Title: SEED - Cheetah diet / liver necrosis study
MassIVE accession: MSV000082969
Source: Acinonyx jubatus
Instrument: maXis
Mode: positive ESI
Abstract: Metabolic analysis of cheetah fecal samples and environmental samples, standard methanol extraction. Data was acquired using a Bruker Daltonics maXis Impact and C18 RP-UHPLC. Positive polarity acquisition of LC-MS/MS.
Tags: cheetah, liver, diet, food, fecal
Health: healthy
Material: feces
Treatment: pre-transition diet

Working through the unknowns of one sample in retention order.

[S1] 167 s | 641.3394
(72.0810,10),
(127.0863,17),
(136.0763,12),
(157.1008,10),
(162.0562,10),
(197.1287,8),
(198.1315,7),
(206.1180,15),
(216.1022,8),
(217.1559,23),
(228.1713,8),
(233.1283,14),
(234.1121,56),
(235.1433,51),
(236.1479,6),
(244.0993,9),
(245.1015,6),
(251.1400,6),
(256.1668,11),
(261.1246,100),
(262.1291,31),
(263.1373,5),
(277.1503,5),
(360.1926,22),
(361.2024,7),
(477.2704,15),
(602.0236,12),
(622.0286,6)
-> Low-mass fragments fit 157.1008 C12H13+, 136.0763 C8H10NO+, 72.0810 C4H10N+.

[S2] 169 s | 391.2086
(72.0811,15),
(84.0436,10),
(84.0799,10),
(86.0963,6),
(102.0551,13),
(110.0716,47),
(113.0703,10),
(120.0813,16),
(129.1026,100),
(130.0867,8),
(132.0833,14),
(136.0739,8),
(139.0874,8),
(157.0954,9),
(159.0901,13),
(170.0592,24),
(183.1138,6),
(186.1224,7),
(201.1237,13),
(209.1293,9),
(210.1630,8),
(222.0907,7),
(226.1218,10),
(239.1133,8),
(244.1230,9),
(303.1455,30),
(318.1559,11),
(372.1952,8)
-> Low-mass fragments fit 139.0874 C7H11N2O+, 120.0813 C8H10N+, 102.0551 C4H8NO2+, 86.0963 C5H12N+, 72.0811 C4H10N+. Often a marker: 120.0813 (phenylalanine immonium); isomers are possible.

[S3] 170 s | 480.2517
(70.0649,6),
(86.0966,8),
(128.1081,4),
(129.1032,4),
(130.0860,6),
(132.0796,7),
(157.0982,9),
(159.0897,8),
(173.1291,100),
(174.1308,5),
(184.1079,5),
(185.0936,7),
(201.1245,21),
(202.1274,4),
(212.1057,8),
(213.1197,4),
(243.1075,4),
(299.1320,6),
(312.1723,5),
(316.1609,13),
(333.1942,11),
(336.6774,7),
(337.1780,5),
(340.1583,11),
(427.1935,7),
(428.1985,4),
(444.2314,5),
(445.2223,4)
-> Low-mass fragments fit 86.0966 C5H12N+, 70.0649 C4H8N+.

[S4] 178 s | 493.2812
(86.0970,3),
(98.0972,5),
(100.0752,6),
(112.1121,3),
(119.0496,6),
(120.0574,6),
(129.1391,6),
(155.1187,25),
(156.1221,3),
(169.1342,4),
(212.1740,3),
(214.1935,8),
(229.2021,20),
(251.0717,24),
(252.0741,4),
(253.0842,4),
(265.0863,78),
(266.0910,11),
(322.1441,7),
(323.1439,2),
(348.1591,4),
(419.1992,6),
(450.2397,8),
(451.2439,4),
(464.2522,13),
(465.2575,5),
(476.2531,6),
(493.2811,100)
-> Tentatively O=C1C2c3cc(ccc3OC2c2ccc(O)cc2)C2CC(O)=NCCCN1CCCCNCCCN2 or a related isomer (C28H36N4O4, [M+H]+). Confidence 0.51.
Fragment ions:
- 493.2811 precursor
- 476.2531 C28H34N3O4+ (NH3 lost)
- 450.2397 C26H32N3O4+ (C2H5N lost)
- 419.1992 C25H27N2O4+ (C3H10N2 lost)
- 322.1441 C20H20NO3+
- 265.0863 C17H13O3+
- 251.0717 C16H11O3+
- 229.2021 C11H25N4O+
- 169.1342 C9H17N2O+
- 155.1187 C8H15N2O+
- 129.1391 C7H17N2+
- 119.0496 C8H7O+
- 112.1121 C7H14N+
- 100.0752 C5H10NO+
- 98.0972 C6H12N+
Ranked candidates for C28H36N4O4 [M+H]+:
- O=C1C2c3cc(ccc3OC2c2ccc(O)cc2)C2CC(O)=NCCCN1CCCCNCCCN2, p=35%
- O=C1CC2NCCCNCCCCN(CCCN1)C(=O)C=Cc1ccc(O)c(c1)Oc1ccc2cc1, p=12%
- O=C1CC2NCCCNCCCCN(CCCN1)C(=O)C1c3c(cccc32)OC1c1ccc(O)cc1, p=11%
- O=C1CC2NCCCCNCCCN(CCCN1)C(=O)C1c3cc2ccc3OC1c1ccc(O)cc1, p=6%
- other, p=36%

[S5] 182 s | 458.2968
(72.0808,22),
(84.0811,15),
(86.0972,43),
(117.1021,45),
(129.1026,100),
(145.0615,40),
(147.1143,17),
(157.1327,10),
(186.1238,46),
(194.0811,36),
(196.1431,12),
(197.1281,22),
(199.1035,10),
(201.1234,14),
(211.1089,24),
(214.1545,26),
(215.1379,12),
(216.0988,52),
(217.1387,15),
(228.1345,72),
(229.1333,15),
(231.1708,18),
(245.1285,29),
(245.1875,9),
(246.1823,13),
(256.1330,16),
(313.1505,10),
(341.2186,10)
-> C21H40N5O6+; most likely C21H39N5O6 as [M+H]+. No structure assigned. A better scan would help confirm this. Confidence 0.87.
Fragment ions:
- 341.2186 C16H29N4O4+
- 313.1505 C13H21N4O5+
- 246.1823 C11H24N3O3+
- 245.1875 C12H25N2O3+
- 245.1285 C14H17N2O2+
- 231.1708 C11H23N2O3+
- 229.1333 C14H17N2O+
- 228.1345 C10H18N3O3+
- 216.0988 C8H14N3O4+
- 214.1545 C10H20N3O2+
- 211.1089 C10H15N2O3+
- 201.1234 C9H17N2O3+
- 199.1035 C4H15N4O5+
- 197.1281 C10H17N2O2+
- 194.0811 C10H12NO3+
- 186.1238 C8H16N3O2+
- 145.0615 C5H9N2O3+
- 129.1026 C6H13N2O+
- 117.1021 C5H13N2O+
- 86.0972 C5H12N+
- 84.0811 C5H10N+
- 72.0808 C4H10N+

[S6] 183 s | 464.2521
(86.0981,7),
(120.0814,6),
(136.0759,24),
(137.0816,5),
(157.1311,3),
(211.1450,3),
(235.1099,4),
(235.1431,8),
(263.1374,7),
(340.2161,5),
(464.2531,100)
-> C22H34N5O6+; most likely C22H33N5O6 as [M+H]+. No structure assigned. A better scan would help confirm this. Confidence 0.84.
Fragment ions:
- 464.2531 precursor
- 235.1099 C15H13N3+•
- 211.1450 C11H19N2O2+
- 136.0759 C8H10NO+
- 120.0814 C8H10N+
Ranked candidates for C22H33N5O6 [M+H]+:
- CC(C)CC(N)C(=O)NC(CCC(N)=O)C(=O)NCC(=O)NC(Cc1ccccc1)C(=O)O (in silico), p=16%
- other, p=84%

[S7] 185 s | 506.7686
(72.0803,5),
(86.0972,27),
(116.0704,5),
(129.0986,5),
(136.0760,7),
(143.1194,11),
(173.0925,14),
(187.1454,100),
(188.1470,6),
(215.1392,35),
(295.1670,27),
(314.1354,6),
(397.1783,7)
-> Low-mass fragments fit 173.0925 C7H13N2O3+, 86.0972 C5H12N+. Often a marker: 86.0972 (leucine or isoleucine immonium); isomers are possible.

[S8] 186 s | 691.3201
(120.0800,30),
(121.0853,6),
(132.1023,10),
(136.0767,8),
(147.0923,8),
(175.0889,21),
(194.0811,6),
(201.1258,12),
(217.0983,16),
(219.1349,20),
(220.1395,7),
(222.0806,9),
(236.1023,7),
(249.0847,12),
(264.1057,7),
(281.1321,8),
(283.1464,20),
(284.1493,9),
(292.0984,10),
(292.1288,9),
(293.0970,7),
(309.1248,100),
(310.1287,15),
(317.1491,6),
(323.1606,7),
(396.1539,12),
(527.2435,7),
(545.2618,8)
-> Best ion formula, uncertain: C33H47N4O12+. Confidence 0.71.
Fragment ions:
- 545.2618 C27H37N4O8+
- 396.1539 C18H24N2O8+•
- 323.1606 C16H23N2O5+
- 317.1491 C17H21N2O4+
- 309.1248 C18H17N2O3+
- 293.0970 C22H13O+
- 292.1288 C14H18N3O4+
- 283.1464 C17H19N2O2+
- 281.1321 C22H17+
- 249.0847 C7H13N4O6+
- 219.1349 C9H19N2O4+
- 217.0983 C12H13N2O2+
- 201.1258 C12H15N3+•
- 194.0811 C10H12NO3+
- 147.0923 C9H11N2+
- 136.0767 C8H10NO+
- 132.1023 C6H14NO2+

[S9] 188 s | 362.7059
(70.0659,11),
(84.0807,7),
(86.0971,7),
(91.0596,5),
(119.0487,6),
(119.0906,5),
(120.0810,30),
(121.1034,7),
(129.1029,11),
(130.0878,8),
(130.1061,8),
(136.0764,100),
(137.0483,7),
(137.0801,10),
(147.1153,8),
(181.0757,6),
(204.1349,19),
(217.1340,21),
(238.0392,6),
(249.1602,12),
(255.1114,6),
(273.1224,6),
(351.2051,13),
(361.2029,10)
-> Low-mass fragments fit 136.0764 C8H10NO+, 129.1029 C6H13N2O+, 120.0810 C8H10N+, 86.0971 C5H12N+, 84.0807 C5H10N+, 70.0659 C4H8N+. Often a marker: 136.0764 (tyrosine immonium), 120.0810 (phenylalanine immonium); isomers are possible.

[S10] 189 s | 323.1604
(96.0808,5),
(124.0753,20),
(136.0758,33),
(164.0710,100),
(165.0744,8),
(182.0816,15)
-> Best ion formula, uncertain: C16H23N2O5+. Confidence 0.51.
Fragment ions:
- 182.0816 C9H12NO3+
- 164.0710 C9H10NO2+
- 136.0758 C8H10NO+
- 124.0753 C7H10NO+
- 96.0808 C6H10N+

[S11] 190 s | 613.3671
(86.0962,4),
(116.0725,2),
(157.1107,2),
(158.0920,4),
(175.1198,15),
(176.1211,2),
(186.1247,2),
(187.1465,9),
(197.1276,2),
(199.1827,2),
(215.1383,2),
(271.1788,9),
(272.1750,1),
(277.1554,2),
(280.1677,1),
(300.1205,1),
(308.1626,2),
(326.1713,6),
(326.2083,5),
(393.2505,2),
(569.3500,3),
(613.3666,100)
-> C27H49N8O8+; most likely C27H48N8O8 as [M+H]+. No structure assigned. Confidence 0.88.
Fragment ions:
- 613.3666 precursor
- 326.1713 C15H24N3O5+
- 277.1554 C15H21N2O3+
- 197.1276 C8H15N5O+•
- 186.1247 C8H16N3O2+
- 175.1198 C6H15N4O2+
- 158.0920 C6H12N3O2+
- 86.0962 C5H12N+

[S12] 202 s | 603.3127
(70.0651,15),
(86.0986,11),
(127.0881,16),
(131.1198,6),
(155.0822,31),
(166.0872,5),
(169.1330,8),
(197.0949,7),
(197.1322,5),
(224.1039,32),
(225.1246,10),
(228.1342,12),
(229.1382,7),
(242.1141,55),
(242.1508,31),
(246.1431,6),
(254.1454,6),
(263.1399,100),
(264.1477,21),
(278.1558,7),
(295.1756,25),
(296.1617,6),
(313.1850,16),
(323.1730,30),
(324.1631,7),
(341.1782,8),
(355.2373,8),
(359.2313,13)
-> C29H43N6O8+; most likely C29H42N6O8 as [M+H]+. No structure assigned. Likely class: Polypeptides. Confidence 0.90.
Fragment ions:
- 341.1782 C10H25N6O7+
- 323.1730 C15H23N4O4+
- 296.1617 C14H22N3O4+
- 278.1558 C19H20NO+
- 263.1399 C14H19N2O3+
- 254.1454 C7H20N5O5+
- 242.1508 C11H20N3O3+
- 242.1141 C10H16N3O4+
- 228.1342 C10H18N3O3+
- 225.1246 C11H17N2O3+
- 224.1039 C10H14N3O3+
- 197.1322 C15H17+
- 166.0872 C9H12NO2+
- 155.0822 C7H11N2O2+
- 70.0651 C4H8N+
Ranked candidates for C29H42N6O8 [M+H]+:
- CC(C)C(NC(=O)C(CO)NC(=O)C1CCCN1C(=O)CN)C(=O)N1CCCC1C(=O)NC(Cc1ccccc1)C(=O)O (in silico), p=18%
- other, p=82%

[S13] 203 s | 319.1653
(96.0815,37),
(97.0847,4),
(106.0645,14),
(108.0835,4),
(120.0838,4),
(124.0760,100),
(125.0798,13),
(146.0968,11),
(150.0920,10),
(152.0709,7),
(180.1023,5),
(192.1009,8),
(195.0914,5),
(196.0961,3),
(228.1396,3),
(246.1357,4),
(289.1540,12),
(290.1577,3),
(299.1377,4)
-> Best ion formula, uncertain: C17H23N2O4+. Confidence 0.82.
Fragment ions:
- 289.1540 C16H21N2O3+ (CH2O lost)
- 180.1023 C10H14NO2+
- 152.0709 C8H10NO2+
- 150.0920 C9H12NO+
- 146.0968 C10H12N+
- 124.0760 C7H10NO+
- 106.0645 C7H8N+
- 96.0815 C6H10N+

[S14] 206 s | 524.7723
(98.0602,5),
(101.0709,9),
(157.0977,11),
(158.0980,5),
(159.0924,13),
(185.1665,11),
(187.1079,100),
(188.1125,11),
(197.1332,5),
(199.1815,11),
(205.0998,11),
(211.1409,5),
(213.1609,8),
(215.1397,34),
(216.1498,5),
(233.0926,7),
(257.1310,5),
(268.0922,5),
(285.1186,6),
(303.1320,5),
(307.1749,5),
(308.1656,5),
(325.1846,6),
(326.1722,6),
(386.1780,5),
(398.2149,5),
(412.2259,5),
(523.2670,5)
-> Low-mass fragments fit 159.0924 C10H11N2+, 157.0977 C7H13N2O2+, 101.0709 C4H9N2O+.

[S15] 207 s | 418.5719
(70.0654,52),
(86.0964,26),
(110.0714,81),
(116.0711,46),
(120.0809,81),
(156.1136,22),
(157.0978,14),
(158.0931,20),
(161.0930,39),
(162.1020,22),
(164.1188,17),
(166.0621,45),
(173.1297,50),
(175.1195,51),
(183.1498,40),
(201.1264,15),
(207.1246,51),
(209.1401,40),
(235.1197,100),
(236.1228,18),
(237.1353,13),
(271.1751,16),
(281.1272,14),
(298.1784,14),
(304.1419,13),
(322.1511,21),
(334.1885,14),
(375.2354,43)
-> Low-mass fragments fit 157.0978 C7H13N2O2+, 120.0809 C8H10N+, 116.0711 C5H10NO2+, 110.0714 C5H8N3+, 86.0964 C5H12N+, 70.0654 C4H8N+. Often a marker: 120.0809 (phenylalanine immonium), 110.0714 (histidine immonium), 86.0964 (leucine or isoleucine immonium); isomers are possible.

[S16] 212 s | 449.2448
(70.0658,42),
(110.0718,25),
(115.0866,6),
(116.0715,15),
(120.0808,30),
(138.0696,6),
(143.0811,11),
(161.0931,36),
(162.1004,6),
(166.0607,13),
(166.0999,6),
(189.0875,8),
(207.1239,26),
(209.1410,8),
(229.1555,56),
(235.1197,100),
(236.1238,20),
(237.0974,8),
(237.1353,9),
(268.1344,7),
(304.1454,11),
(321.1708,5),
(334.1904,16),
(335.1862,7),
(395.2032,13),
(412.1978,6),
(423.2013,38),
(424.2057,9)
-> Probably not a sample metabolite as such: magnesium adduct ion, MgC17H37N4O8+. Confidence 0.81.

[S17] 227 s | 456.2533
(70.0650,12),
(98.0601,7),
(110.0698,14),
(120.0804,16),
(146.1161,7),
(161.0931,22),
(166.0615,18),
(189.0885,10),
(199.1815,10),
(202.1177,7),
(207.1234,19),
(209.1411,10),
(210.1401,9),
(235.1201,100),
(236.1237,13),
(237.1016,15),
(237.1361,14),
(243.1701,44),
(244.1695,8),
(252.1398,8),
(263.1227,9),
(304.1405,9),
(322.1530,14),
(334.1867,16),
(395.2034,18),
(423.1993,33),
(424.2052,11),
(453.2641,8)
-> Low-mass fragments fit 120.0804 C8H10N+, 70.0650 C4H8N+. Often a marker: 120.0804 (phenylalanine immonium); isomers are possible.

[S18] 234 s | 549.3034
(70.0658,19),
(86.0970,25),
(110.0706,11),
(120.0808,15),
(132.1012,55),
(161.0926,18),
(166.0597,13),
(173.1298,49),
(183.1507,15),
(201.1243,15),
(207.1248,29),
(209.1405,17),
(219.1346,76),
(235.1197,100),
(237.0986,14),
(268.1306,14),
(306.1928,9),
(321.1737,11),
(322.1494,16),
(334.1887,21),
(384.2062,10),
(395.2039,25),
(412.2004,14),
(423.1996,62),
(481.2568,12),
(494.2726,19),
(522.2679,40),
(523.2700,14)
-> Low-mass fragments fit 161.0926 C6H13N2O3+, 120.0808 C8H10N+, 86.0970 C5H12N+, 70.0658 C4H8N+. Often a marker: 120.0808 (phenylalanine immonium), 86.0970 (leucine or isoleucine immonium), 70.0658 (proline immonium); isomers are possible.

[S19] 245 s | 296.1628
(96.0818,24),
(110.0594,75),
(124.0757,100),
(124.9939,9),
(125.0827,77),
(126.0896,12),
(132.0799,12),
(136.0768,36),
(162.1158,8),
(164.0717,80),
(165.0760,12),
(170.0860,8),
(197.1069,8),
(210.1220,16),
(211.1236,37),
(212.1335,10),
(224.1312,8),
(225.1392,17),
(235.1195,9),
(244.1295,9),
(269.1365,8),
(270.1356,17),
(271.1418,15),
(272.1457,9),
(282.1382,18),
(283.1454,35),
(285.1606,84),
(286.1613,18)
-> Low-mass fragments fit 136.0768 C8H10NO+, 96.0818 C6H10N+. Often a marker: 136.0768 (tyrosine immonium); isomers are possible.
